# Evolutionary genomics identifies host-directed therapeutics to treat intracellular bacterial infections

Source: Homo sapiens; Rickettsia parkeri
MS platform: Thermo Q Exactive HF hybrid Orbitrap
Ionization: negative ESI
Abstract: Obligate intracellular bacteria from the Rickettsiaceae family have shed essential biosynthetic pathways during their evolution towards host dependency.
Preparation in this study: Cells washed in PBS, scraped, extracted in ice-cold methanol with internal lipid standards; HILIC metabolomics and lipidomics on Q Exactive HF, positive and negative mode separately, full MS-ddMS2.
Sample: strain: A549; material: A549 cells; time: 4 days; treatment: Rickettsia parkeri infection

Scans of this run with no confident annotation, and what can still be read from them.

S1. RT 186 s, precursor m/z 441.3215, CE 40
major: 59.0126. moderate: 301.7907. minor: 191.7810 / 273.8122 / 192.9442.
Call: Best ion formula, uncertain: C25H45O6-. This scan alone may not settle the call.

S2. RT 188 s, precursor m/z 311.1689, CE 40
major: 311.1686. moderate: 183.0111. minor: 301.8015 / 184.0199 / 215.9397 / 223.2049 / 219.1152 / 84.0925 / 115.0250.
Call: Likely formula C17H28O3S ([M-H]-, ion C17H27O3S-). Likely class: Benzene and substituted derivatives. This scan alone may not settle the call. (p = 0.93).
Assigned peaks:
  183.0111 C8H7O3S-
  184.0199 C8H8O3S-•
  311.1686 precursor
Chance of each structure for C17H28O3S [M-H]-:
  4-undecan-3-ylbenzenesulfonic acid, CCCCCCCCC(CC)c1ccc(S(=O)(=O)O)cc1: 12%
  4-undecan-6-ylbenzenesulfonic acid, CCCCCC(CCCCC)c1ccc(S(=O)(=O)O)cc1: 10%
  C11-LAS, CCCCCCC(CCCC)c1ccc(S(=O)(=O)O)cc1: 6%
  4-undecan-2-ylbenzenesulfonic acid, CCCCCCCCCC(C)c1ccc(S(=O)(=O)O)cc1: 6%
  something else: 66%

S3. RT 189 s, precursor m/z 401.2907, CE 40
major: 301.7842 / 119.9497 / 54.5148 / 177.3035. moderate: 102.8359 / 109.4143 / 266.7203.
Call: Best ion formula, uncertain: C22H41O6-. Some main peaks are unassigned, so the spectrum may be mixed.

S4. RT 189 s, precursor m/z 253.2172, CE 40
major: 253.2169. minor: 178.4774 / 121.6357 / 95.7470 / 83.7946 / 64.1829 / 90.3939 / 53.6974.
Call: Best ion formula, uncertain: C16H29O2-. This scan alone may not settle the call.

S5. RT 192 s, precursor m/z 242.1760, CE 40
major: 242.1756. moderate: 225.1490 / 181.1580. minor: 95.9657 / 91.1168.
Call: The ion is C13H24NO3-. This scan alone may not settle the call. (p = 0.92).
Assigned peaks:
  225.1490 C13H21O3-
  242.1756 precursor

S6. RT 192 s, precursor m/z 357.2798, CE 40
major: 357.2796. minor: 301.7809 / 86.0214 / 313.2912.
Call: The ion is C24H37O2-. This scan alone may not settle the call.

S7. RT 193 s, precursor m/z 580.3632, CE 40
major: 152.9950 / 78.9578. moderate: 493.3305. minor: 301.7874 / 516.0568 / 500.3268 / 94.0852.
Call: Probably LPS 22:0, C28H56NO9P, as [M-H]-. (p = 0.71).
Assigned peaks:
  152.9950 C3H6O5P-
  493.3305 C25H50O7P-
  500.3268 C27H49O6P-•

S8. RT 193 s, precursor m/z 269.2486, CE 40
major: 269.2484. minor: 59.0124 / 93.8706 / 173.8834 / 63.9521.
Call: Best ion formula, uncertain: C17H33O2-. This scan alone may not settle the call.

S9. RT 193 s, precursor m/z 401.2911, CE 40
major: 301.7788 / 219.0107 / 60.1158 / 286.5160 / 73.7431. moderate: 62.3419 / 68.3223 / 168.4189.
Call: Best ion formula, uncertain: C22H41O6-. This scan alone may not settle the call. Some main peaks are unassigned, so the spectrum may be mixed.

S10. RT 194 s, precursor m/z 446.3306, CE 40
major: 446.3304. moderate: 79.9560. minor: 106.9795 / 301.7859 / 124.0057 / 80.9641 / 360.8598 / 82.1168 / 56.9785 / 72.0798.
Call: Best ion formula, uncertain: C24H48NO4S-. This scan alone may not settle the call.

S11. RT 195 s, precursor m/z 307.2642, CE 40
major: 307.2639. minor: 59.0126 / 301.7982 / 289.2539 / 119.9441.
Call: Best ion formula, uncertain: C20H35O2-.

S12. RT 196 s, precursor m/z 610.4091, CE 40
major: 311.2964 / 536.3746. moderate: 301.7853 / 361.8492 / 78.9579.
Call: The ion is C30H61NO9P-. This scan alone may not settle the call.

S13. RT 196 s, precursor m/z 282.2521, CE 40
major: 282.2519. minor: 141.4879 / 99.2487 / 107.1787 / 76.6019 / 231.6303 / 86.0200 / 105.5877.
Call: Best ion formula, uncertain: C18H33O2-. The selected precursor is its M+1 isotope peak.

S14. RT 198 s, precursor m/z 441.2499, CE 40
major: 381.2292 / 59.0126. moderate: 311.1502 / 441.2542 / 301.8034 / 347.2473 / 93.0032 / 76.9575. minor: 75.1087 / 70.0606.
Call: Best ion formula, uncertain: C23H37O8-. Another ion of the same compound would help confirm this.

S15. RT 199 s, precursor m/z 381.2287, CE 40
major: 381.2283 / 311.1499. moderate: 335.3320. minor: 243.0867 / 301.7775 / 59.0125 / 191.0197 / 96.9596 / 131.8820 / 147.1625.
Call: Best ion formula, uncertain: C21H33O6-. This scan alone may not settle the call. (p = 0.77).
Assigned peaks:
  243.0867 C11H15O6-
  311.1499 C16H23O6-
  381.2283 precursor

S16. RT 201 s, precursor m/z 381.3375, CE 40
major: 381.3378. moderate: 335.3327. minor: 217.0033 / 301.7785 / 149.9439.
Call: Best ion formula, uncertain: C24H45O3-.

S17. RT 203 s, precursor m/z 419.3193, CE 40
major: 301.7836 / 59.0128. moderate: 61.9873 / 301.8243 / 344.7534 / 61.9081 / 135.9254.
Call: Best ion formula, uncertain: C23H45O6-. The selected precursor is its M+2 isotope peak.

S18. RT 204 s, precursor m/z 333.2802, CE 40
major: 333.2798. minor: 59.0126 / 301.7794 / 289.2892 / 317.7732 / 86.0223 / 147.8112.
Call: The ion is C22H37O2-. This scan alone may not settle the call.

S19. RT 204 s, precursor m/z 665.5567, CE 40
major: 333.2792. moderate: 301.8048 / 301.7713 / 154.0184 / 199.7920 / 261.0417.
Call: Likely inorganic or metal-containing ion. This scan alone may not settle the call. (p = 0.78)

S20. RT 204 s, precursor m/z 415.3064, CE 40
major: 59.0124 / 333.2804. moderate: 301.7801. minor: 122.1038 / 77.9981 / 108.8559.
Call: Best ion formula, uncertain: C23H43O6-. This scan alone may not settle the call.

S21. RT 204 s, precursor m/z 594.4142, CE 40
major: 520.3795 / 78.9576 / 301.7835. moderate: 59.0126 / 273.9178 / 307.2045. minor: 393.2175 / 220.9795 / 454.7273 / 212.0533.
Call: Best ion formula, uncertain: C30H61NO8P-.

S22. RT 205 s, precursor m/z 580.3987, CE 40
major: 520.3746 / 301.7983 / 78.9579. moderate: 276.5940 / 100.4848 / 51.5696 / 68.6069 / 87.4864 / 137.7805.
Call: The ion is C29H59NO8P-. Some main peaks are unassigned, so the spectrum may be mixed.

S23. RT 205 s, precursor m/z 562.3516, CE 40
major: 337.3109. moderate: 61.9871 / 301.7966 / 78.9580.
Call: Best ion formula, uncertain: C28H53NO8P-. Another ion of the same compound would help confirm this. (p = 0.58).
Assigned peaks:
  78.9580 O3P-
  337.3109 C22H41O2-

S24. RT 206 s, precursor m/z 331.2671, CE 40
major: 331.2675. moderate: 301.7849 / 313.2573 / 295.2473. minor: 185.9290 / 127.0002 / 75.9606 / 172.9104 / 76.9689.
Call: The ion is C19H37O4-. The selected precursor is its M+2 isotope peak.

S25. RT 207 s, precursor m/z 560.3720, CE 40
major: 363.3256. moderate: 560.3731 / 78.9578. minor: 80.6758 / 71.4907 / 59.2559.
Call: Tentatively the lipid LPE 24:2 (C29H56NO7P, [M-H]-). (p = 0.68).
Assigned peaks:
  363.3256 C24H43O2-
  560.3731 precursor

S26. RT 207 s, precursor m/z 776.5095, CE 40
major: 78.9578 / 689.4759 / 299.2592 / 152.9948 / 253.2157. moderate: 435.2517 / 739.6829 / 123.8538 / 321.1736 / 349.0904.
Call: The ion is C40H75NO11P-. Likely class: Glycerophospholipids. (p = 0.92).
Assigned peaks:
  152.9948 C3H6O5P-
  299.2592 C18H35O3-
  321.1736 C21H23NO2-•
  349.0904 C10H22O11P-
  435.2517 C21H40O7P-
  689.4759 C37H70O9P-

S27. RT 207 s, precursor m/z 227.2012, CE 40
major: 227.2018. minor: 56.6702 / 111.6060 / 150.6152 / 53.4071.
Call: The ion is C14H27O2-. May be an in-source fragment.

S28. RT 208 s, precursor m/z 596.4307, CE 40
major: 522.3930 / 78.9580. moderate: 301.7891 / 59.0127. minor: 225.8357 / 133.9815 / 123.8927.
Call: Likely formula C28H60NO6P ([M+CH3COO]-, ion C30H63NO8P-). Likely class: Glycerophospholipids. This scan alone may not settle the call. (p = 0.80).
Assigned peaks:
  78.9580 O3P-
  522.3930 C27H57NO6P-
Chance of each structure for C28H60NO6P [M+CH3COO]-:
  CCCCCCCCCCCCCCCCCCOCC(COP(=O)([O-])OCC[N+](C)(C)C)OCC: 8%
  CC(C)CCCC(C)CCCC(C)CCCC(C)CCC(OP(=O)([O-])OCC[N+](C)(C)C)C(O)CO: 4%
  something else: 88%

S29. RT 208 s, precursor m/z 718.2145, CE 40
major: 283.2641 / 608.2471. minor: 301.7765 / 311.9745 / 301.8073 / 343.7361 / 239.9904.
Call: Candidate ion formulas, none certain: C29H40N3O16S- 0.65. The first would be C29H41N3O16S as [M-H]-. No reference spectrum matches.

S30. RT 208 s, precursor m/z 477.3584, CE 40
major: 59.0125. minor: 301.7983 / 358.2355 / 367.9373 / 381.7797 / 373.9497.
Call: Best ion formula, uncertain: C29H49O5-. This scan alone may not settle the call.

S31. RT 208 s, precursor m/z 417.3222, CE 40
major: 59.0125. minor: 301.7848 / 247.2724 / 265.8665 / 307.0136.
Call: Best ion formula, uncertain: C23H45O6-.

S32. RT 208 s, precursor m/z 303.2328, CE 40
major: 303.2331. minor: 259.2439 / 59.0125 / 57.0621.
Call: Likely formula C20H32O2 ([M-H]-, ion C20H31O2-).

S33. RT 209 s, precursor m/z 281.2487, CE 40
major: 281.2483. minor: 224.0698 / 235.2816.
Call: Best ion formula, uncertain: C18H33O2-. This scan alone may not settle the call.

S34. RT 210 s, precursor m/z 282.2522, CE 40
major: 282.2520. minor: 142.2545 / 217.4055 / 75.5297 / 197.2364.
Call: Best ion formula, uncertain: C18H33O2-. The selected precursor is its M+1 isotope peak.
